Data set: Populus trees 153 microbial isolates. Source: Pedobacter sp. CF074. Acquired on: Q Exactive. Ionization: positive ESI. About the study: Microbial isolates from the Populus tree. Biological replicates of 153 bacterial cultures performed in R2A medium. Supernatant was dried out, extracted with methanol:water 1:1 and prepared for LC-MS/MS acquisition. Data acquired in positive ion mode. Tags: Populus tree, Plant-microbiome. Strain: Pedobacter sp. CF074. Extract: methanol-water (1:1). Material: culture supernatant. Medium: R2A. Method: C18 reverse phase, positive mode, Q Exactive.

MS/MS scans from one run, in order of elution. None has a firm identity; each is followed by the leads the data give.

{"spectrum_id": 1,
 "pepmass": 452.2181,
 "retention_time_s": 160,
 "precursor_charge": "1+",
 "peaks": {"246.132": 9, "245.129": [100, "C14H17N2O2+"], "208.097": [6, "C11H14NO3+"], "166.086": [14, "C9H12NO2+"], "162.091": [12, "C10H12NO+"], "120.081": [15, "C8H10N+"]}}
ID: Best ion formula, uncertain: C25H30N3O5+.

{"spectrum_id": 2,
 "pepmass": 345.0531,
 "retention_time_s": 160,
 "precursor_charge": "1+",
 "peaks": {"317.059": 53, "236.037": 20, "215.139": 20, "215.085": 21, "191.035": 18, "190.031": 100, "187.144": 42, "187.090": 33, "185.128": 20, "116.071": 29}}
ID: Precursor loses CO to 317.059. Low-mass fragments fit 116.071 C5H10NO2+. No confident formula. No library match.

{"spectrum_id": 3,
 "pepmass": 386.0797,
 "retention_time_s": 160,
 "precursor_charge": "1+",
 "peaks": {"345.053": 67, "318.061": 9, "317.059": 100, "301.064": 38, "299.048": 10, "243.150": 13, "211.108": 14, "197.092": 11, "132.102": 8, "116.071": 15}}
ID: Low-mass fragments fit 132.102 C6H14NO2+, 116.071 C5H10NO2+. No confident formula. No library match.

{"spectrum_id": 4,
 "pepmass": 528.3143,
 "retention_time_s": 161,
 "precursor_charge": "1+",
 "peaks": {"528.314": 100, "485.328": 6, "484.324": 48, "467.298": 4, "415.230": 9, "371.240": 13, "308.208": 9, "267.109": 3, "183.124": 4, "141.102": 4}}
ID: Precursor loses CO2 to 484.324. Low-mass fragments fit 141.102 C7H13N2O+. No confident formula. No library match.

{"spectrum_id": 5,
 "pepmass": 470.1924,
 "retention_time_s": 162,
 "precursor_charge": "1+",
 "peaks": {"323.124": [25, "C15H19N2O6+"], "296.148": 10, "295.144": [100, "C18H19N2O2+"], "267.149": [47, "C17H19N2O+"], "238.123": [10, "C16H16NO+"], "148.076": [46, "C9H10NO+"], "136.076": [34, "C8H10NO+"], "132.081": [26, "C9H10N+"], "129.102": [47, "C6H13N2O+"], "120.081": [37, "C8H10N+"]}}
ID: C24H28N3O7+; most likely C24H27N3O7 as [M+H]+. No structure assigned.

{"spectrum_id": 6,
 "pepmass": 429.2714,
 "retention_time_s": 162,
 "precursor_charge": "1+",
 "peaks": {"385.281": [60, "C19H37N4O4+"], "368.255": [34, "C19H34N3O4+"], "254.187": [32, "C13H24N3O2+"], "241.118": [15, "C11H17N2O4+"], "226.192": [11, "C12H24N3O+"], "213.124": [14, "C10H17N2O3+"], "209.165": [20, "C12H21N2O+"], "155.118": [100, "C8H15N2O+"], "127.123": [49, "C7H15N2+"], "110.096": [26, "C7H12N+"]}}
ID: Best ion formula, uncertain: C20H37N4O6+.

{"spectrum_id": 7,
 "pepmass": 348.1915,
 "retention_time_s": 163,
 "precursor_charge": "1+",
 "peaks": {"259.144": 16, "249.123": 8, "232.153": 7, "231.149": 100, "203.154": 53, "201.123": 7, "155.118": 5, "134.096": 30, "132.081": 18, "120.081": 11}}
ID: Tentative formulas, best first: C18H26N3O4+ 0.60. Top candidate: [M+H]+ of C18H25N3O4. Assuming C18H26N3O4+: main product ions: 259.144 C15H19N2O2+, 249.123 C13H17N2O3+, 231.149 C14H19N2O+, 203.154 C13H19N2+, 201.123 C9H17N2O3+, 155.118 C8H15N2O+, 134.096 C9H12N+, 132.081 C9H10N+, 120.081 C8H10N+. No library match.

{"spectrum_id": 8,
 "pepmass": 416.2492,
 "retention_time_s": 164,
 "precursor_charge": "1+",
 "peaks": {"399.221": 4, "177.112": [8, "C8H17O4+"], "161.081": [12, "C7H13O4+"], "147.102": [9, "C7H15O3+"], "133.086": [31, "C6H13O3+"], "117.055": [100, "C5H9O3+"], "103.075": [15, "C5H11O2+"], "103.039": [14, "C4H7O3+"]}}
ID: [M+NH4]+ of C17H34O10; best candidate, uncertain: COC(=O)COCCOCCOCCOCCOCCOCCOCCO.
Candidates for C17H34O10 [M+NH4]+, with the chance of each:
- COC(=O)COCCOCCOCCOCCOCCOCCOCCO: 66%
- O=C(O)CCOCCOCCOCCOCCOCCOCCOCCO: 4%
- something else: 30%

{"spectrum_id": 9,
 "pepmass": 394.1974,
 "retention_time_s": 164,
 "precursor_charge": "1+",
 "peaks": {"282.117": 9, "281.113": [100, "C13H17N2O5+"], "263.103": [6, "C13H15N2O4+"], "235.108": [29, "C12H15N2O3+"], "229.119": [29, "C10H17N2O4+"], "223.144": [5, "C12H19N2O2+"], "201.123": [8, "C9H17N2O3+"], "183.113": [6, "C9H15N2O2+"], "166.086": [22, "C9H12NO2+"], "120.081": [19, "C8H10N+"]}}
ID: [M+H]+ of C19H27N3O6; a weak lead is Leu-Asp-Phe, CC(C)CC(N)C(=O)NC(CC(=O)O)C(=O)NC(Cc1ccccc1)C(=O)O or something close to it.

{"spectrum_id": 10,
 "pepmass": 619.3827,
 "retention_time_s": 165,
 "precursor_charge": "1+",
 "peaks": {"407.266": [8, "C21H35N4O4+"], "379.271": [6, "C20H35N4O3+"], "308.197": [29, "C16H26N3O3+"], "214.127": 7, "213.124": [100, "C10H17N2O3+"], "209.129": [16, "C11H17N2O2+"], "116.071": [6, "C5H10NO2+"]}}
ID: C31H51N6O7+; most likely C31H50N6O7 as [M+H]+. No structure assigned.

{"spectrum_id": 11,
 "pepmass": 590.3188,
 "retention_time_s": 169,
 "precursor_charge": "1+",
 "peaks": {"546.329": [26, "C28H44N5O6+"], "447.260": [78, "C23H35N4O5+"], "431.266": 100, "413.255": 68, "403.271": 44, "388.223": [19, "C21H30N3O4+"], "318.181": [38, "C17H24N3O3+"], "155.118": [62, "C8H15N2O+"], "127.123": [58, "C7H15N2+"], "110.097": [19, "C7H12N+"]}}
ID: C29H44N5O8+; most likely C29H43N5O8 as [M+H]+. No structure assigned.

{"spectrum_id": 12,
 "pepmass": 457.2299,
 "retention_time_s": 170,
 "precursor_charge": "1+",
 "peaks": {"413.287": 4, "326.135": [10, "C14H20N3O6+"], "298.141": [7, "C13H20N3O5+"], "243.134": [10, "C11H19N2O4+"], "198.096": 5, "197.092": [100, "C9H13N2O3+"], "132.102": [12, "C6H14NO2+"], "127.087": [7, "C6H11N2O+"], "102.055": [50, "C4H8NO2+"]}}
ID: C20H33N4O8+; most likely C20H32N4O8 as [M+H]+. No structure assigned.

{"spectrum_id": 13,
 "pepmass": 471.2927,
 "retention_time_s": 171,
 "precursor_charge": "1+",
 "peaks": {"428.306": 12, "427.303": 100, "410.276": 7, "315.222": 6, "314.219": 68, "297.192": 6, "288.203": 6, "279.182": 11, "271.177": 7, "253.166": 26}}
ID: Precursor loses CO2 to 427.303. No confident formula. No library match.

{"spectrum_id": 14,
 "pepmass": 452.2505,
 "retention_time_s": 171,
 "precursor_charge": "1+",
 "peaks": {"408.261": [13, "C20H34N5O4+"], "347.208": [7, "C18H27N4O3+"], "295.176": [37, "C14H23N4O3+"], "277.166": [39, "C14H21N4O2+"], "269.161": [6, "C12H21N4O3+"], "250.175": 6, "249.171": [91, "C13H21N4O+"], "235.127": 6, "234.124": [100, "C12H16N3O2+"], "110.071": [10, "C5H8N3+"]}}
ID: Best ion formula, uncertain: C21H34N5O6+.

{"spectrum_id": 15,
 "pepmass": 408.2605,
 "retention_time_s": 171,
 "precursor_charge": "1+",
 "peaks": {"408.261": [17, "precursor"], "347.208": [7, "C18H27N4O3+"], "295.177": [37, "C14H23N4O3+"], "277.166": [41, "C14H21N4O2+"], "269.161": [6, "C12H21N4O3+"], "249.171": [87, "C13H21N4O+"], "235.127": 7, "234.124": [100, "C12H16N3O2+"], "136.087": [6, "C7H10N3+"], "110.071": [9, "C5H8N3+"]}}
ID: C20H34N5O4+; most likely C20H33N5O4 as [M+H]+. No structure assigned.

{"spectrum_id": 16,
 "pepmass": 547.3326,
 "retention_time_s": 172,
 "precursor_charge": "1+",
 "peaks": {"229.155": 4, "177.112": [17, "C8H17O4+"], "147.065": [6, "C6H11O4+"], "133.086": [100, "C6H13O3+"], "131.070": [7, "C6H11O3+"], "116.071": 4, "103.039": [30, "C4H7O3+"]}}
ID: [M+H]+ of C24H50O13; best candidate, uncertain: dodecaethylene glycol, OCCOCCOCCOCCOCCOCCOCCOCCOCCOCCOCCOCCO.
Candidates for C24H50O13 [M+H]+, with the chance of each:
- dodecaethylene glycol, OCCOCCOCCOCCOCCOCCOCCOCCOCCOCCOCCOCCO: 59%
- something else: 41%

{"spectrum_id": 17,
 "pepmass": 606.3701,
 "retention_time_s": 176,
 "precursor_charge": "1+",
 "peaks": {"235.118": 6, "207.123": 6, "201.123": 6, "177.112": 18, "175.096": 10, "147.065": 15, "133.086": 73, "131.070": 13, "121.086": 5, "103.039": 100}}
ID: Low-mass fragments fit 147.065 C6H11O4+, 133.086 C6H13O3+, 131.070 C6H11O3+, 121.086 C5H13O3+, 103.039 C4H7O3+. No confident formula. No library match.

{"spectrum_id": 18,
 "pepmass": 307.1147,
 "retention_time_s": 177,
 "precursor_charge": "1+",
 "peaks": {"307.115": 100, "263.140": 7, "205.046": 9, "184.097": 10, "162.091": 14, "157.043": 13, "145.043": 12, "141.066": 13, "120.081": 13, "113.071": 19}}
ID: Tentative formulas, best first: C12H23N2O3S2+ 0.75; C12H15N6O4+ 0.12. Top candidate: [M+H]+ of C12H22N2O3S2. Assuming C12H23N2O3S2+: assigned ions: 205.046 C7H13N2OS2+, 184.097 C9H14NO3+, 162.091 C10H12NO+, 157.043 C6H9N2OS+, 145.043 C5H9N2OS+, 141.066 C6H9N2O2+, 120.081 C8H10N+, 113.071 C5H9N2O+. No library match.

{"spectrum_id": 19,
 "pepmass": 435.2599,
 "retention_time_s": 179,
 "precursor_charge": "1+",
 "peaks": {"226.127": 6, "225.124": [100, "C11H17N2O3+"], "223.144": [81, "C12H19N2O2+"], "213.123": [7, "C10H17N2O3+"], "195.149": [49, "C11H19N2O+"], "167.154": [62, "C10H19N2+"], "166.087": [6, "C9H12NO2+"], "128.107": [6, "C7H14NO+"], "128.071": [16, "C6H10NO2+"], "120.081": [6, "C8H10N+"]}}
ID: C22H35N4O5+; most likely C22H34N4O5 as [M+H]+. No structure assigned.

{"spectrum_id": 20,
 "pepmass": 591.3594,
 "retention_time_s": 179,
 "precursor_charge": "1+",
 "peaks": {"235.118": [6, "C10H19O6+"], "207.123": [6, "C9H19O5+"], "191.092": [7, "C8H15O5+"], "177.112": [24, "C8H17O4+"], "175.097": [5, "C8H15O4+"], "147.065": [16, "C6H11O4+"], "133.086": [89, "C6H13O3+"], "131.070": [14, "C6H11O3+"], "103.075": [7, "C5H11O2+"], "103.039": [100, "C4H7O3+"]}}
ID: [M+H]+ of C26H54O14; a weak lead is HO-PEG13-OH, OCCOCCOCCOCCOCCOCCOCCOCCOCCOCCOCCOCCOCCO or something close to it.
Candidates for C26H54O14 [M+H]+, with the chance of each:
- HO-PEG13-OH, OCCOCCOCCOCCOCCOCCOCCOCCOCCOCCOCCOCCOCCO: 19%
- something else: 81%

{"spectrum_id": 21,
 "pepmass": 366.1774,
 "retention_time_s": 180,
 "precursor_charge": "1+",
 "peaks": {"366.178": [13, "precursor"], "326.116": 4, "136.062": [100, "C5H6N5+"], "111.044": [15, "C6H7O2+"]}}
ID: C16H24N5O5+; most likely C16H23N5O5 as [M+H]+. No structure assigned.

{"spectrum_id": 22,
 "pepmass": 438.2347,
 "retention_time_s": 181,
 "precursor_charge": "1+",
 "peaks": {"326.207": [9, "C16H28N3O4+"], "281.161": [44, "C13H21N4O3+"], "263.151": 24, "262.139": [30, "C10H20N3O5+"], "261.135": [26, "C13H17N4O2+"], "235.156": [100, "C12H19N4O+"], "234.124": [31, "C12H16N3O2+"], "229.155": [10, "C11H21N2O3+"], "213.123": [21, "C10H17N2O3+"], "116.071": [19, "C5H10NO2+"]}}
ID: Best ion formula, uncertain: C20H32N5O6+.

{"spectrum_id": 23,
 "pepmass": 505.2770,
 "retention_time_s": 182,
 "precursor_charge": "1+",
 "peaks": {"462.290": 17, "461.287": [100, "C23H37N6O4+"], "444.261": [8, "C23H34N5O4+"], "322.188": [7, "C15H24N5O3+"], "314.219": [54, "C14H28N5O3+"], "279.182": [13, "C14H23N4O2+"], "277.166": [7, "C14H21N4O2+"], "253.166": [38, "C12H21N4O2+"], "133.086": 9, "117.055": [25, "C5H9O3+"]}}
ID: Best ion formula, uncertain: C24H37N6O6+.

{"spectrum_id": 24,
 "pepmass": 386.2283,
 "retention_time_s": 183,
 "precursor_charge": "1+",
 "peaks": {"317.062": 18, "273.145": [27, "C12H21N2O5+"], "255.170": [7, "C13H23N2O3+"], "255.134": [41, "C12H19N2O4+"], "227.139": [100, "C11H19N2O3+"], "209.129": [15, "C11H17N2O2+"], "199.144": [62, "C10H19N2O2+"], "171.077": [22, "C7H11N2O3+"], "144.102": [8, "C7H14NO2+"], "132.102": [8, "C6H14NO2+"]}}
ID: C18H32N3O6+; most likely C18H31N3O6 as [M+H]+. No structure assigned.

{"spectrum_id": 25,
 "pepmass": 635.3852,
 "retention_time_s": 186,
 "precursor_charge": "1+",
 "peaks": {"235.118": [6, "C10H19O6+"], "191.092": [4, "C8H15O5+"], "177.112": [9, "C8H17O4+"], "163.096": [4, "C7H15O4+"], "147.101": [5, "C7H15O3+"], "147.065": [12, "C6H11O4+"], "133.086": [46, "C6H13O3+"], "131.070": [9, "C6H11O3+"], "103.075": [6, "C5H11O2+"], "103.039": [100, "C4H7O3+"]}}
ID: [M+H]+ of C28H58O15; a weak lead is HO-PEG14-OH, OCCOCCOCCOCCOCCOCCOCCOCCOCCOCCOCCOCCOCCOCCO or something close to it. Likely class: Organooxygen compounds.
Candidates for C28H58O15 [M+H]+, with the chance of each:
- HO-PEG14-OH, OCCOCCOCCOCCOCCOCCOCCOCCOCCOCCOCCOCCOCCOCCO: 31%
- COCCOCCOCCOCCOCCOCCOCCOCCOCCOCCOCCOCCOCC(O)CO: 6%
- something else: 63%

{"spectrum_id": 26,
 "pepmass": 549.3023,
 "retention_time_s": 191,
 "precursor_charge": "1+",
 "peaks": {"390.250": 21, "362.255": [4, "C19H32N5O2+"], "278.170": 8, "277.166": [100, "C14H21N4O2+"], "249.171": [49, "C13H21N4O+"], "235.128": 5, "234.124": [62, "C12H16N3O2+"], "229.155": [5, "C11H21N2O3+"], "117.055": [6, "C5H9O3+"]}}
ID: Best ion formula, uncertain: C26H41N6O7+. This scan alone may not settle the call.

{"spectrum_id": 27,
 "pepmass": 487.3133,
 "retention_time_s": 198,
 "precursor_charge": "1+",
 "peaks": {"487.313": [32, "precursor"], "470.306": 7, "469.303": [57, "C23H41N4O6+"], "259.129": [100, "C11H19N2O5+"], "230.195": 6, "229.191": [91, "C12H25N2O2+"], "213.196": [8, "C12H25N2O+"], "213.123": [10, "C10H17N2O3+"], "145.134": [7, "C7H17N2O+"], "103.123": [29, "C5H15N2+"]}}
ID: C23H43N4O7+; most likely C23H42N4O7 as [M+H]+. No structure assigned.

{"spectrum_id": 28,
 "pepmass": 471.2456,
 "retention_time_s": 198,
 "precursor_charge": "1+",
 "peaks": {"340.151": [38, "C15H22N3O6+"], "313.159": 8, "312.156": [100, "C14H22N3O5+"], "294.145": [36, "C14H20N3O4+"], "277.119": [10, "C14H17N2O4+"], "227.066": [35, "C9H11N2O5+"], "211.108": [14, "C10H15N2O3+"], "209.056": [11, "C9H9N2O4+"], "132.102": [28, "C6H14NO2+"], "102.055": [9, "C4H8NO2+"]}}
ID: Best ion formula, uncertain: C21H35N4O8+.

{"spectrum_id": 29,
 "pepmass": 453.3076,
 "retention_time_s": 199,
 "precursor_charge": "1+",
 "peaks": {"336.228": [12, "C18H30N3O3+"], "224.148": 7, "223.144": [100, "C12H19N2O2+"], "195.149": [36, "C11H19N2O+"], "167.154": [29, "C10H19N2+"]}}
ID: C23H41N4O5+; most likely C23H40N4O5 as [M+H]+. No structure assigned.

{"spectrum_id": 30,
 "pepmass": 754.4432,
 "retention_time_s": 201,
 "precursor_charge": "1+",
 "peaks": {"207.123": [6, "C9H19O5+"], "177.112": [13, "C8H17O4+"], "175.096": [7, "C8H15O4+"], "147.065": [21, "C6H11O4+"], "133.086": [68, "C6H13O3+"], "131.070": [14, "C6H11O3+"], "117.091": [6, "C6H13O2+"], "103.039": [100, "C4H7O3+"]}}
ID: C32H68NO18+; most likely C32H64O18 as [M+NH4]+. No structure assigned.

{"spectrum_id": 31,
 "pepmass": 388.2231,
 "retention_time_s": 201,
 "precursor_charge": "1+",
 "peaks": {"388.223": [23, "precursor"], "292.174": 7, "291.170": [61, "C16H23N2O3+"], "258.132": 6, "257.129": [61, "C15H17N2O2+"], "229.134": [49, "C14H17N2O+"], "202.142": 8, "201.139": [100, "C13H17N2+"], "132.081": [41, "C9H10N+"], "120.081": [39, "C8H10N+"]}}
ID: C21H30N3O4+; most likely C21H29N3O4 as [M+H]+. No structure assigned.

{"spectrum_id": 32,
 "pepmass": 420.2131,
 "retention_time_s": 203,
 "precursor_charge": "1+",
 "peaks": {"262.127": 9, "261.124": [100, "C14H17N2O3+"], "217.134": [36, "C13H17N2O+"], "190.086": [12, "C11H12NO2+"], "146.096": [22, "C10H12N+"], "120.081": [61, "C8H10N+"], "114.055": [8, "C5H8NO2+"]}}
ID: C21H30N3O6+; most likely C21H29N3O6 as [M+H]+. No structure assigned.

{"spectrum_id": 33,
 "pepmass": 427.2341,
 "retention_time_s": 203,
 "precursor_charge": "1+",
 "peaks": {"427.234": [16, "precursor"], "330.181": [19, "C18H24N3O3+"], "286.192": [13, "C17H24N3O+"], "223.144": [77, "C12H19N2O2+"], "217.097": [26, "C12H13N2O2+"], "211.144": [10, "C11H19N2O2+"], "195.149": [67, "C11H19N2O+"], "183.149": [18, "C10H19N2O+"], "167.154": [100, "C10H19N2+"], "144.081": [9, "C10H10N+"]}}
ID: Best ion formula, uncertain: C23H31N4O4+.

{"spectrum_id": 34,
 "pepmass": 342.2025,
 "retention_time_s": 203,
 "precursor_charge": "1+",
 "peaks": {"301.153": 7, "225.123": [9, "C11H17N2O3+"], "211.108": [37, "C10H15N2O3+"], "198.132": 6, "197.129": [100, "C10H17N2O2+"], "193.097": [12, "C10H13N2O2+"], "169.097": [7, "C8H13N2O2+"], "132.102": [12, "C6H14NO2+"], "129.066": [15, "C5H9N2O2+"], "118.086": [98, "C5H12NO2+"]}}
ID: C16H28N3O5+; most likely C16H27N3O5 as [M+H]+. No structure assigned.
